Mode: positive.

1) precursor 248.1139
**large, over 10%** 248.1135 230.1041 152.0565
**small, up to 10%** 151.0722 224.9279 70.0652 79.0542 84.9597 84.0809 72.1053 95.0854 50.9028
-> Ion C11H14N5O2+, likely [M+H]+ of C11H13N5O2; structure open. Observed at 0.9 min.
Chance of each structure: Nc1nc2c(ncn2C2C=CC(CO)C2)c(=O)[nH]1 as [M+H]+ (44%); Nc1nc2c(ncn2C2CC=C(CO)C2)c(=O)[nH]1 as [M+H]+ (5%); Nc1nc2c(ncn2C2CC23CC3CO)c(=O)[nH]1 as [M+H]+ (4%); Nc1nc2c(ncn2C2CC=CC2CO)c(=O)[nH]1 as [M+H]+ (4%); Lobucavir, Nc1nc2c(ncn2C2CC(CO)C2CO)c(=O)[nH]1 as [M+H-H2O]+ (4%); none of these (39%)
Peaks: 70.0652 C4H8N+ (C7H6N4O2 lost); 79.0542 C6H7+ (C5H7N5O2 lost); 84.0809 C5H10N+ (C6H4N4O2 lost); 95.0854 C7H11+ (C4H3N5O2 lost); 152.0565 C5H6N5O+ (C6H8O lost); 230.1041 C11H12N5O+ (H2O lost); 248.1135 C11H14N5O2+ (precursor)

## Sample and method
Organism: Homo sapiens
Acquired on: Q Exactive
Treatment: stored in buffer
Method: C18 RP UHPLC positive, Q Exactive
Material: stool
Study: Neurogerm Core buffer-stored samples.
Tags: GNPS, Metabolomics, Stool, Feces, Buffered, Optimization
